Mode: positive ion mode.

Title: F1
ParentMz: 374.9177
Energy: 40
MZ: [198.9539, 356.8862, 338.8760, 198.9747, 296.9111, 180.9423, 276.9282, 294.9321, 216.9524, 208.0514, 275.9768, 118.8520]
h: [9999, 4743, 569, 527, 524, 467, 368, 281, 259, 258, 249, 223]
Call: Reads as inorganic or metal-containing ion. tR 1142 s.

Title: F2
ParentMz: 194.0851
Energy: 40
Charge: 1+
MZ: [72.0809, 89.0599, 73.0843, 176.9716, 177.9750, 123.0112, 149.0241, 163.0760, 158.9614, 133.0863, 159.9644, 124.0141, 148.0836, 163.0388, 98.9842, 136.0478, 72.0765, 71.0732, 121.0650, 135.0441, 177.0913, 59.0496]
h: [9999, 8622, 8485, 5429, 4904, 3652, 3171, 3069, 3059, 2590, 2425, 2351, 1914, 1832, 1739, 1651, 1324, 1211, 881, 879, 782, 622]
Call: Ion formula probably C7H16NO3S+. A better scan would help confirm this. Some main peaks are unassigned, so the spectrum may be mixed. The spectrum may be mixed. tR 1139 s.

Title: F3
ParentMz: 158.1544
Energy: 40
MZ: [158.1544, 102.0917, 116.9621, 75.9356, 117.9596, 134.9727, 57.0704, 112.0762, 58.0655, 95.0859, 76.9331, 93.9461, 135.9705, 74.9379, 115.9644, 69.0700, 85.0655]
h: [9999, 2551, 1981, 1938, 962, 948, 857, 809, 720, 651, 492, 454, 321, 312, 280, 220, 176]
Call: Ion formula probably C9H20NO+. tR 1141 s.

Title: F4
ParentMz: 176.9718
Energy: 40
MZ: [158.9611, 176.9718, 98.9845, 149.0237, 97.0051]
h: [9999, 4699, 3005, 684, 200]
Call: Tentatively Medronic acid, O=P(O)(O)CP(=O)(O)O or a related isomer (CH6O6P2, [M+H]+). tR 1139 s.
Possible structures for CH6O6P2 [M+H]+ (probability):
Medronic acid, O=P(O)(O)CP(=O)(O)O (48%)
something else (52%)
Peaks:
158.9611: CH5O5P2+
176.9718: CH7O6P2+ (precursor)

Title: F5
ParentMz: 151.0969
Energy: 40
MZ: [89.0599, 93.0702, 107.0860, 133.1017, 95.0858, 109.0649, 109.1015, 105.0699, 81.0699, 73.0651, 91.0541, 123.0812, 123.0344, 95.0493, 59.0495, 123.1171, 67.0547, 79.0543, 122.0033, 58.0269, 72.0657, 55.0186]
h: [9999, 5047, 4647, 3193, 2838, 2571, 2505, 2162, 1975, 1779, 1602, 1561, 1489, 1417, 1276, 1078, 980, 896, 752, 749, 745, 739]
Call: Tentatively Triethylene glycol, OCCOCCOCCO or a related isomer (C6H14O4, [M+H]+). tR 1142 s.

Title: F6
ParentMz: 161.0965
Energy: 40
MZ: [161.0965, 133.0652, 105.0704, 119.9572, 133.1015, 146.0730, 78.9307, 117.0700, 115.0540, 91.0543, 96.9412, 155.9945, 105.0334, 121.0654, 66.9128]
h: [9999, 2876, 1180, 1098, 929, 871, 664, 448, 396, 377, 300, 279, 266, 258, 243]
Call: Ion formula probably C11H13O+. Possibly formed in the source. tR 1141 s.
Peaks:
91.0543: C7H7+
105.0334: C7H5O+
105.0704: C8H9+
115.0540: C9H7+
117.0700: C9H9+
121.0654: C8H9O+
133.0652: C9H9O+
133.1015: C10H13+
146.0730: C10H10O+•
161.0965: C11H13O+ (precursor)

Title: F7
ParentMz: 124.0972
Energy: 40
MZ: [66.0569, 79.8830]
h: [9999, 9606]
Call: Ion formula probably C4H14NO3+. Another ion of the same compound would help confirm this. tR 1141 s.

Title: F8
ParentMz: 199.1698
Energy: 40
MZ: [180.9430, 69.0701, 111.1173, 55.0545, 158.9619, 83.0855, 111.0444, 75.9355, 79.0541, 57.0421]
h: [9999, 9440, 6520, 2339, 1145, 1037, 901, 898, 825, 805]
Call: Ion formula C12H23O2+; adduct and structure open. The spectrum may be mixed. tR 1139 s.
Peaks:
55.0545: C4H7+
69.0701: C5H9+
79.0541: C6H7+
83.0855: C6H11+
111.1173: C8H15+

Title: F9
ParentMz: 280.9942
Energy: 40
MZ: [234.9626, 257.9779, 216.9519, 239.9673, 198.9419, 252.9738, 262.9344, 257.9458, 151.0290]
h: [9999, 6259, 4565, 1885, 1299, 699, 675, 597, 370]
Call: Reads as inorganic or metal-containing ion. tR 1141 s.

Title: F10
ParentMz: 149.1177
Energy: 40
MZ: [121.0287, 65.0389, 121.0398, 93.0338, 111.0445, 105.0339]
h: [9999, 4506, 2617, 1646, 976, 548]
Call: Ion formula probably C7H17O3+. The spectrum may be mixed. tR 1139 s.

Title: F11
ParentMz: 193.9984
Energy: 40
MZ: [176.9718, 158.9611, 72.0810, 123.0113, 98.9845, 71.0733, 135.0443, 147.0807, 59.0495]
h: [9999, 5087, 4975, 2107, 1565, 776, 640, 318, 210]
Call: CH10NO6P2+; most likely CH6O6P2 as [M+NH4]+. No structure assigned. Likely class: Organic phosphonic acids and derivatives. tR 1139 s.
Possible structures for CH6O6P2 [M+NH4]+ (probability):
Medronic acid, O=P(O)(O)CP(=O)(O)O (47%)
something else (53%)
Peaks:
158.9611: CH5O5P2+
176.9718: CH7O6P2+

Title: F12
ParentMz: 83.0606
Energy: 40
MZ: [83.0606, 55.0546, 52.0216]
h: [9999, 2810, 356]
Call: Ion formula C4H7N2+; adduct and structure open. A better scan would help confirm this. tR 1141 s.

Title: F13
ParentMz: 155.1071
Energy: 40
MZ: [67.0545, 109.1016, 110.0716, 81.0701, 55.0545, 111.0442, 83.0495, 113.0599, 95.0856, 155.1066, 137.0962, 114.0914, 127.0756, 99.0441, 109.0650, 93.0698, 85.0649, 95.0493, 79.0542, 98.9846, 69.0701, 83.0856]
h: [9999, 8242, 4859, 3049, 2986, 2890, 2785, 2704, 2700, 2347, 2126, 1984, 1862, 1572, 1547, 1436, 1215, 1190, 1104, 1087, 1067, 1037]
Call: C9H15O2+; most likely C9H14O2 as [M+H]+. No structure assigned. tR 1140 s.
Peaks:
55.0545: C4H7+
67.0545: C5H7+
69.0701: C5H9+
79.0542: C6H7+
81.0701: C6H9+
83.0495: C5H7O+
83.0856: C6H11+
85.0649: C5H9O+
93.0698: C7H9+
95.0493: C6H7O+
95.0856: C7H11+
99.0441: C5H7O2+
109.0650: C7H9O+
109.1016: C8H13+
111.0442: C6H7O2+
113.0599: C6H9O2+
127.0756: C7H11O2+
137.0962: C9H13O+
155.1066: C9H15O2+ (precursor)

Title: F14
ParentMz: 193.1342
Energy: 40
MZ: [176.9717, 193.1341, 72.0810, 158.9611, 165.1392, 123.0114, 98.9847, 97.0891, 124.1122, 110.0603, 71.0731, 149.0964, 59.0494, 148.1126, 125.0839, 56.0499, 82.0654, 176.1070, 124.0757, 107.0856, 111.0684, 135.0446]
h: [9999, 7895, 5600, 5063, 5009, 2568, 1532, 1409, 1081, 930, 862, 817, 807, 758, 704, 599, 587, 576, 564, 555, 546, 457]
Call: Ion formula C11H17N2O+; adduct and structure open. tR 1142 s.

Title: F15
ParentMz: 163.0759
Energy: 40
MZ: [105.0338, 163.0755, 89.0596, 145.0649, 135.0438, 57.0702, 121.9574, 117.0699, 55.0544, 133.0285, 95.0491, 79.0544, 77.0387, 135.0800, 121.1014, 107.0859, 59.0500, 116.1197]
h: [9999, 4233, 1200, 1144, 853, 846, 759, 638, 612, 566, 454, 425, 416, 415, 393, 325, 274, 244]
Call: Likely Allyl benzoate, C=CCOC(=O)c1ccccc1 (C10H10O2, [M+H]+). Likely class: Benzene and substituted derivatives. The spectrum may be mixed. tR 1138 s.
Possible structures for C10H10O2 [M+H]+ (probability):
Allyl benzoate, C=CCOC(=O)c1ccccc1 (73%)
Benzoylacetone, CC(=O)CC(=O)c1ccccc1 (4%)
something else (23%)
Peaks:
55.0544: C4H7+
77.0387: C6H5+ phenyl
79.0544: C6H7+
95.0491: C6H7O+
105.0338: C7H5O+ benzoyl
117.0699: C9H9+
133.0285: C8H5O2+
135.0438: C8H7O2+
135.0800: C9H11O+
145.0649: C10H9O+
163.0755: C10H11O2+ (precursor)

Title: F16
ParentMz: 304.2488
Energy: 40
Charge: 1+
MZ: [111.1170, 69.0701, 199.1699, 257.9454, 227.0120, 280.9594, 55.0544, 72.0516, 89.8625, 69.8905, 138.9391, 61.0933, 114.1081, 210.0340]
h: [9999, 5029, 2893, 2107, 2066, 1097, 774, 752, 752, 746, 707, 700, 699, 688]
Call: Likely 2,2,4-Trimethyl-1,3-pentadienol diisobutyrate, CC(C)C(=O)OCC(C)(C)C(OC(=O)C(C)C)C(C)C (C16H30O4, [M+NH4]+). A better scan would help confirm this. tR 1143 s.
Possible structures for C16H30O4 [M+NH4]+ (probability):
2,2,4-Trimethyl-1,3-pentadienol diisobutyrate, CC(C)C(=O)OCC(C)(C)C(OC(=O)C(C)C)C(C)C (85%)
something else (15%)
Peaks:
55.0544: C4H7+
69.0701: C5H9+
111.1170: C8H15+
199.1699: C12H23O2+

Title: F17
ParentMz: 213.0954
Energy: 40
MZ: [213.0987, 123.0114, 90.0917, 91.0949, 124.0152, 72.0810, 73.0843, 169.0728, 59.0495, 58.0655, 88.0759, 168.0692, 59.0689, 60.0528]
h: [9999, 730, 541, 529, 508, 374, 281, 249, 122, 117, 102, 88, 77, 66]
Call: Small ions: 90.0917 C4H12NO+, 88.0759 C4H10NO+, 59.0495 C3H7O+, 58.0655 C3H8N+. The spectrum may be mixed. tR 1143 s.

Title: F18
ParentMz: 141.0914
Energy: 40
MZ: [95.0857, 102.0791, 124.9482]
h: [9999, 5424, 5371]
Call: Ion formula C8H13O2+; adduct and structure open. The spectrum may be mixed. tR 1138 s.

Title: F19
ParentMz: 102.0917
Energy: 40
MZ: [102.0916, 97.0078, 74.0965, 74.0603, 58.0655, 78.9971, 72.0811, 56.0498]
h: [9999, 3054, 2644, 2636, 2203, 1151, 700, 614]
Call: Ion formula C5H12NO+; adduct and structure open. Likely class: Carboxylic acids and derivatives. The spectrum may be mixed. tR 1142 s.
Peaks:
56.0498: C3H6N+
58.0655: C3H8N+
72.0811: C4H10N+
74.0603: C3H8NO+
74.0965: C4H12N+
102.0916: C5H12NO+ (precursor)

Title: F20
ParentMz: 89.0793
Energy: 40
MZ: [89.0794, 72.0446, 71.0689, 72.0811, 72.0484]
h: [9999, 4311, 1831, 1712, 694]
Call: C4H10NO+; most likely C4H9NO as [M+H]+. No structure assigned. The selected precursor is its M+1 isotope peak. The spectrum may be mixed. tR 1138 s.

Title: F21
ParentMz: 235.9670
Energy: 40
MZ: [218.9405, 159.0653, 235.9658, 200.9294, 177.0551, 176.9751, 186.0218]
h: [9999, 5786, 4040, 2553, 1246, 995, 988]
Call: Reads as inorganic or metal-containing ion. tR 1140 s.

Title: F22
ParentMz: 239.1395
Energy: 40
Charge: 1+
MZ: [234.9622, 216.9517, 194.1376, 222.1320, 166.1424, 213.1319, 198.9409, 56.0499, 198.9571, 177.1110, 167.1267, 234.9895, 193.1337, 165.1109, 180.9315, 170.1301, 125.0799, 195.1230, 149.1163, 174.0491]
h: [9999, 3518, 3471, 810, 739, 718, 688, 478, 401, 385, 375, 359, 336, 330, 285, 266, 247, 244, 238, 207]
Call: Ion formula probably C12H19N2O3+. The call may need more than this one scan. Some main peaks are unassigned, so the spectrum may be mixed. tR 1139 s.

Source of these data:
Mass spectrometer: Thermo Q Exactive HF-X Orbitrap
Sample metadata: method: positive ion data-dependent MS/MS; run type: pooled QC; chromatography: HILIC; SeQuant ZIC- pHILIC (150 x 2.1mm,5um); material: Blood (serum)
Title: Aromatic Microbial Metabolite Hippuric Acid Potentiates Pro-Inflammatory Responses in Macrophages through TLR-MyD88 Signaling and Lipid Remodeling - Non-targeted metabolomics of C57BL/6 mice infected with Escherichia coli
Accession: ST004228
